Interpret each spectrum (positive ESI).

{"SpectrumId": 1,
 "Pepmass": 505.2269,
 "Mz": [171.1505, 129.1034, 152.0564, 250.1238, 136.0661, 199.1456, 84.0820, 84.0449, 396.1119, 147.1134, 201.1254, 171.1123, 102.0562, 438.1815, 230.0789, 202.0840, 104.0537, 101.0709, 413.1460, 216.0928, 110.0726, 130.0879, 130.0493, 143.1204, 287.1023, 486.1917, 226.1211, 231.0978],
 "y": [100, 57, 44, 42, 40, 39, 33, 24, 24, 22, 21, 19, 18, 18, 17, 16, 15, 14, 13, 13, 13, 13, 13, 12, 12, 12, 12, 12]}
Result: Low-mass fragments fit 147.1134 C6H15N2O2+, 130.0879 C6H12NO2+, 102.0562 C4H8NO2+, 101.0709 C4H9N2O+, 84.0820 C5H10N+, 84.0449 C4H6NO+. Retention time: 3.1 min.

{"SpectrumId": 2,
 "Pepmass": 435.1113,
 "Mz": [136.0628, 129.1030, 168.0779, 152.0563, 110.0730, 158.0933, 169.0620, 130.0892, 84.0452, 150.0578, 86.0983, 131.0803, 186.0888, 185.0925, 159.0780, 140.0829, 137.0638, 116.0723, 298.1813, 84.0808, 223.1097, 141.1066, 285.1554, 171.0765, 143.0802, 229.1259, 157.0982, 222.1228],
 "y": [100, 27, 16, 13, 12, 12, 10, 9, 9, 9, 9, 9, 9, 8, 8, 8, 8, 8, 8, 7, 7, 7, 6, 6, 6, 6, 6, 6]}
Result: Low-mass fragments fit 116.0723 C5H10NO2+, 84.0808 C5H10N+, 84.0452 C4H6NO+. Retention time: 3.1 min.

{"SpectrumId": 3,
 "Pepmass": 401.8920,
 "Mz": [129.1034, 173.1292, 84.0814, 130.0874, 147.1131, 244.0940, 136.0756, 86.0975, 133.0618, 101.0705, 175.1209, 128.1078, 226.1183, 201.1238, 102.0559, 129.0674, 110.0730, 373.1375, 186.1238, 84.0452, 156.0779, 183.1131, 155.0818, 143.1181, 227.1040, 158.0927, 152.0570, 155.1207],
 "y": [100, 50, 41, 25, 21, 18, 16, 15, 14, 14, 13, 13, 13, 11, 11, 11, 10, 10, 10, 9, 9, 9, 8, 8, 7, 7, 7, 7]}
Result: Low-mass fragments fit 158.0927 C6H12N3O2+, 147.1131 C6H15N2O2+, 130.0874 C6H12NO2+, 102.0559 C4H8NO2+, 86.0975 C5H12N+, 84.0814 C5H10N+, 84.0452 C4H6NO+. Retention time: 3.1 min.

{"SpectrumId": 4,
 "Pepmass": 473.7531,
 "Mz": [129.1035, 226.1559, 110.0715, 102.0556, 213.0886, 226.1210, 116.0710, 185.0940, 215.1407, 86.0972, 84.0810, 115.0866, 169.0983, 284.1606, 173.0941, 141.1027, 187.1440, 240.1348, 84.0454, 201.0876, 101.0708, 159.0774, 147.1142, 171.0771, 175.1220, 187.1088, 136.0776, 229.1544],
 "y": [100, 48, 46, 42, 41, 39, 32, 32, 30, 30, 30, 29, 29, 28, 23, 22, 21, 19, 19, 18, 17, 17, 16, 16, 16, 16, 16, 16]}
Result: Low-mass fragments fit 171.0771 C7H11N2O3+, 159.0774 C6H11N2O3+, 116.0710 C5H10NO2+, 115.0866 C5H11N2O+, 110.0715 C5H8N3+, 102.0556 C4H8NO2+, 101.0708 C4H9N2O+, 86.0972 C5H12N+, 84.0810 C5H10N+, 84.0454 C4H6NO+. Retention time: 3.1 min.

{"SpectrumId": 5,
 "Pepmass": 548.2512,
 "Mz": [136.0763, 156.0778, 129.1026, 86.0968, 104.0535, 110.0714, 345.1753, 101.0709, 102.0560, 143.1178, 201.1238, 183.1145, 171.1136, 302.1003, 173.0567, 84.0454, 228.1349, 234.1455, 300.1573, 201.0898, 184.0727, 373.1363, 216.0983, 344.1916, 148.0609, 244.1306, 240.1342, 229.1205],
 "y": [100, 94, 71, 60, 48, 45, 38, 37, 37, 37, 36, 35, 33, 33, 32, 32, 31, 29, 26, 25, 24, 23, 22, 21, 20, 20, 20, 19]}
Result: Neutral losses: C8H13NO5 to 345.1753. Low-mass fragments fit 173.0567 C6H9N2O4+, 110.0714 C5H8N3+, 102.0560 C4H8NO2+, 101.0709 C4H9N2O+, 86.0968 C5H12N+, 84.0454 C4H6NO+. Retention time: 3.2 min.

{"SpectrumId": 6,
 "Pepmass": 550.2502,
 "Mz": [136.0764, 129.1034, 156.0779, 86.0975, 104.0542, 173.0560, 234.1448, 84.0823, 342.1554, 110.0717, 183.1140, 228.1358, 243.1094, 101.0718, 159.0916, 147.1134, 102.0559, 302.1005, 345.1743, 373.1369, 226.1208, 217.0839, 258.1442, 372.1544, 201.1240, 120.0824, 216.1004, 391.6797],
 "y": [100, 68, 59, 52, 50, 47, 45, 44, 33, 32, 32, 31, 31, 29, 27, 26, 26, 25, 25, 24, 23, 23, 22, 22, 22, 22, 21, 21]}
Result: Low-mass fragments fit 173.0560 C6H9N2O4+, 147.1134 C6H15N2O2+, 110.0717 C5H8N3+, 102.0559 C4H8NO2+, 101.0718 C4H9N2O+, 86.0975 C5H12N+, 84.0823 C5H10N+. Retention time: 3.2 min.

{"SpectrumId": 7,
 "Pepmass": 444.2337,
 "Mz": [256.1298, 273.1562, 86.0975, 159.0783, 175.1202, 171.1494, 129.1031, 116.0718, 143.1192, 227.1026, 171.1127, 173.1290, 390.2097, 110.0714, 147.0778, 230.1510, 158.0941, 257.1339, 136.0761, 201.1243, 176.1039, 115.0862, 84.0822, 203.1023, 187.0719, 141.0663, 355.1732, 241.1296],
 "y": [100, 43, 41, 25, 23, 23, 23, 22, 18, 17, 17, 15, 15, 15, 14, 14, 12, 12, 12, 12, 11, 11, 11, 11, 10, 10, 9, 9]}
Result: Low-mass fragments fit 143.1192 C7H15N2O+, 141.0663 C6H9N2O2+, 116.0718 C5H10NO2+, 110.0714 C5H8N3+, 86.0975 C5H12N+, 84.0822 C5H10N+. Retention time: 3.2 min.

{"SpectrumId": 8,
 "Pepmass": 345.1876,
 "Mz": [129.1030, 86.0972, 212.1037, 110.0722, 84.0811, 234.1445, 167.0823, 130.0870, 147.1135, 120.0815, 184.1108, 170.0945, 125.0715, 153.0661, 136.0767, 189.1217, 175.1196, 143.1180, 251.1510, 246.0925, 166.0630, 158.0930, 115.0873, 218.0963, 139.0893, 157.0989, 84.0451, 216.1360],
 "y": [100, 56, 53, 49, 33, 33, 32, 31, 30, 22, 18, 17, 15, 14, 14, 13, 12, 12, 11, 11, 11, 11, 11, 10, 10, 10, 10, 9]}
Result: Low-mass fragments fit 158.0930 C6H12N3O2+, 147.1135 C6H15N2O2+, 115.0873 C5H11N2O+, 86.0972 C5H12N+, 84.0811 C5H10N+, 84.0451 C4H6NO+. Retention time: 3.3 min.

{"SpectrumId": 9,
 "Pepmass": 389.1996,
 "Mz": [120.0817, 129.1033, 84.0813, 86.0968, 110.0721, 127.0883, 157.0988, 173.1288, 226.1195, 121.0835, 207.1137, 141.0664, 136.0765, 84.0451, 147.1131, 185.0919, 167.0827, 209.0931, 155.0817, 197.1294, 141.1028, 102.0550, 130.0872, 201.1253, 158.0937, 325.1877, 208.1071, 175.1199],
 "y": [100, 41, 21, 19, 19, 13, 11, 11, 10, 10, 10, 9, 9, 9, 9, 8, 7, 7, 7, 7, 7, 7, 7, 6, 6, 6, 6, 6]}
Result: Low-mass fragments fit 147.1131 C6H15N2O2+, 141.0664 C6H9N2O2+, 127.0883 C6H11N2O+, 102.0550 C4H8NO2+, 86.0968 C5H12N+, 84.0813 C5H10N+, 84.0451 C4H6NO+. Retention time: 3.3 min.

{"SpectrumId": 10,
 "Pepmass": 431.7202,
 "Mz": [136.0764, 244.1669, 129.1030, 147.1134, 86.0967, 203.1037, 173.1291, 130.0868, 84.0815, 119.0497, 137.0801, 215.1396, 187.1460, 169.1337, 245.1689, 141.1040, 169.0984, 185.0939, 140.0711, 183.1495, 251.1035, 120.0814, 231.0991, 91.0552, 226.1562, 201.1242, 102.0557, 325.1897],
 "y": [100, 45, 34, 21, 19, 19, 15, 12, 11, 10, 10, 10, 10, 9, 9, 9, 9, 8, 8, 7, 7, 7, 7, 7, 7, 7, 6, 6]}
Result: Low-mass fragments fit 147.1134 C6H15N2O2+, 141.1040 C7H13N2O+, 102.0557 C4H8NO2+, 91.0552 C7H7+, 86.0967 C5H12N+, 84.0815 C5H10N+. Retention time: 3.3 min.

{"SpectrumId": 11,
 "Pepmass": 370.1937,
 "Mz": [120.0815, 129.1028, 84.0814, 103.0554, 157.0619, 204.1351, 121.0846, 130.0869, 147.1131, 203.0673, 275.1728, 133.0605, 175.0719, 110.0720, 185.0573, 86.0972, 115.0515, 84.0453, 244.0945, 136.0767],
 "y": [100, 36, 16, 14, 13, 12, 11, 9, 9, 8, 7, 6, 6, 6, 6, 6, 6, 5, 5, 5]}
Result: Low-mass fragments fit 157.0619 C6H9N2O3+, 147.1131 C6H15N2O2+, 103.0554 C8H7+, 86.0972 C5H12N+, 84.0814 C5H10N+, 84.0453 C4H6NO+. Retention time: 3.3 min.

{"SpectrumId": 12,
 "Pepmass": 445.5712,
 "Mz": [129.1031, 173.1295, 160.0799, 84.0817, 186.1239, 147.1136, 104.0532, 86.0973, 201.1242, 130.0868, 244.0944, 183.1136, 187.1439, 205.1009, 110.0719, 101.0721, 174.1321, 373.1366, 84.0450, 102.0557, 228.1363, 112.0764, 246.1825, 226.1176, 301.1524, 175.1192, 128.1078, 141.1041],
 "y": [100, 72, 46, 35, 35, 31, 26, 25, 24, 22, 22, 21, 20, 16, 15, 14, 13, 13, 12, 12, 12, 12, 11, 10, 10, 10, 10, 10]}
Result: Low-mass fragments fit 147.1136 C6H15N2O2+, 141.1041 C7H13N2O+, 102.0557 C4H8NO2+, 101.0721 C4H9N2O+, 86.0973 C5H12N+, 84.0817 C5H10N+, 84.0450 C4H6NO+. Retention time: 3.3 min.

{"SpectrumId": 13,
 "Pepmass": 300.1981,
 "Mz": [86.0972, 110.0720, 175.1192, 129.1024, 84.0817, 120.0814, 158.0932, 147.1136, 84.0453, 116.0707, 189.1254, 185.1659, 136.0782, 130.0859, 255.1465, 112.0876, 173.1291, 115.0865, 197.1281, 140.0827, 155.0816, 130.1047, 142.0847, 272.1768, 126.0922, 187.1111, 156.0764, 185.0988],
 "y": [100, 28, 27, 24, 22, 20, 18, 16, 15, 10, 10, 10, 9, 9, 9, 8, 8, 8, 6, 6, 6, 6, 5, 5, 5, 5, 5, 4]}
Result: Low-mass fragments fit 116.0707 C5H10NO2+, 86.0972 C5H12N+, 84.0817 C5H10N+, 84.0453 C4H6NO+. Tentative formulas, best first: C19H26NO2+ (33% of fragment height). Retention time: 3.3 min.

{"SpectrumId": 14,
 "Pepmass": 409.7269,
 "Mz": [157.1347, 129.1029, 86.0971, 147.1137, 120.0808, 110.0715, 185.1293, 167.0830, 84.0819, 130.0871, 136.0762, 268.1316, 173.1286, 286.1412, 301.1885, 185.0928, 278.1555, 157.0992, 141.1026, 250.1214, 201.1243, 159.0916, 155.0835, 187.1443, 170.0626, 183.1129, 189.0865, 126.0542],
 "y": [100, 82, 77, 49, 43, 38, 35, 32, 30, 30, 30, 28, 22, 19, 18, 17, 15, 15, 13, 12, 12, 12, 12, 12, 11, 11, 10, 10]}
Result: Low-mass fragments fit 157.1347 C8H17N2O+, 147.1137 C6H15N2O2+, 110.0715 C5H8N3+, 86.0971 C5H12N+, 84.0819 C5H10N+. Retention time: 3.4 min.

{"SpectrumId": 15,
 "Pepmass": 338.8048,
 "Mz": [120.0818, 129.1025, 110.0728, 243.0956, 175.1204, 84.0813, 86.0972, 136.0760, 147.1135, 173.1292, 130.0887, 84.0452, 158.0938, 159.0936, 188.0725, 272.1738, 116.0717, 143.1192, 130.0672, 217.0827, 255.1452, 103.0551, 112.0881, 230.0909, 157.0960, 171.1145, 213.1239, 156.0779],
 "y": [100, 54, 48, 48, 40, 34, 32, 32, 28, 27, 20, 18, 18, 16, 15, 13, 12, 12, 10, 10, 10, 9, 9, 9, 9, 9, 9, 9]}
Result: Low-mass fragments fit 116.0717 C5H10NO2+, 103.0551 C8H7+, 86.0972 C5H12N+, 84.0813 C5H10N+, 84.0452 C4H6NO+. Retention time: 3.4 min.

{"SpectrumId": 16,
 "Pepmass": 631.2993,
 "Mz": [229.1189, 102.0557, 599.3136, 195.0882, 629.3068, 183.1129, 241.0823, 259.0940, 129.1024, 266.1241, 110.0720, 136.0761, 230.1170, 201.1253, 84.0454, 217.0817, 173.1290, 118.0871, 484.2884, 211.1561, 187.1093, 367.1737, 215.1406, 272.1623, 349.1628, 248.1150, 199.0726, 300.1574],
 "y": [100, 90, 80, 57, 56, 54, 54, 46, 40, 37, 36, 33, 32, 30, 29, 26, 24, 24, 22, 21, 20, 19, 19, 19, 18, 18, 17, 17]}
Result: Low-mass fragments fit 118.0871 C5H12NO2+, 102.0557 C4H8NO2+, 84.0454 C4H6NO+. Retention time: 3.4 min.

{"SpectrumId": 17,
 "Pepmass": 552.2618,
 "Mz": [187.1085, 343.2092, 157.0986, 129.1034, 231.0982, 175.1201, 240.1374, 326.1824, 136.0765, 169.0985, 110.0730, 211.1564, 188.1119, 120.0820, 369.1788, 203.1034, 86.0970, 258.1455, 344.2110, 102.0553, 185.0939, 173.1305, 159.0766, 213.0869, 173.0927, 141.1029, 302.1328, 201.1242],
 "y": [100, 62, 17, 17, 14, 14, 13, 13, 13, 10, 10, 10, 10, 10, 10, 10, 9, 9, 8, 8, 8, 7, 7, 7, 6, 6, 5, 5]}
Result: Low-mass fragments fit 173.0927 C7H13N2O3+, 159.0766 C6H11N2O3+, 102.0553 C4H8NO2+, 86.0970 C5H12N+. Retention time: 3.4 min.

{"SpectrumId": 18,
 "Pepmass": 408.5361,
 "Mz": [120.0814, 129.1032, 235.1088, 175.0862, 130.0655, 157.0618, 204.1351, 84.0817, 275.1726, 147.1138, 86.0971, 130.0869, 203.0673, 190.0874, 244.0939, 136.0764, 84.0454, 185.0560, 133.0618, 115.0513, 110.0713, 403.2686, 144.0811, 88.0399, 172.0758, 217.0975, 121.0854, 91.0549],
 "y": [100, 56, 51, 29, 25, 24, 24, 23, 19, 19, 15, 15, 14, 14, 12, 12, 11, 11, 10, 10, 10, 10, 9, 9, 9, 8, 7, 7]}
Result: Low-mass fragments fit 157.0618 C6H9N2O3+, 147.1138 C6H15N2O2+, 144.0811 C10H10N+, 130.0655 C9H8N+, 110.0713 C5H8N3+, 91.0549 C7H7+, 88.0399 C3H6NO2+, 86.0971 C5H12N+, 84.0817 C5H10N+, 84.0454 C4H6NO+. Retention time: 3.4 min.

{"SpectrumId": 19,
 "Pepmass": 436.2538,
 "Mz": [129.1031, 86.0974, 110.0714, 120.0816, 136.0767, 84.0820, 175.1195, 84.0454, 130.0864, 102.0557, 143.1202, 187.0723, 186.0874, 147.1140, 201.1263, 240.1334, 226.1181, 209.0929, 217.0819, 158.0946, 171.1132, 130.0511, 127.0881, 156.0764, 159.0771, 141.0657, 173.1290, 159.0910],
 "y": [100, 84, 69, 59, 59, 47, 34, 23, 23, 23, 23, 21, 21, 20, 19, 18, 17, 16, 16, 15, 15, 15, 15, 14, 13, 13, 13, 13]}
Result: Low-mass fragments fit 159.0771 C6H11N2O3+, 130.0511 C5H8NO3+, 127.0881 C6H11N2O+, 110.0714 C5H8N3+, 102.0557 C4H8NO2+, 86.0974 C5H12N+, 84.0820 C5H10N+, 84.0454 C4H6NO+. Retention time: 3.4 min.

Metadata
Species: Kyphosus
MS platform: maXis
Preparation in this study: Digesta homogenized in 50% MeOH/H2O (1:20 w/v), extracted at 4 C, dried, reconstituted with sulfadimethoxine internal standard. Kinetex polar C18 column, water/acetonitrile with 0.1% formic acid, Bruker maXis HD qToF, ESI positive, DDA.
Material: gut digesta
Method: polar C18, ESI positive, DDA, maXis HD
Extract: 50% MeOH/H2O
Gut section: pyloric caeca
Project: Fishgut Samples from Kona June 2019
Keywords: fish, gut, GI tract, pyloric caecum, stomach
MassIVE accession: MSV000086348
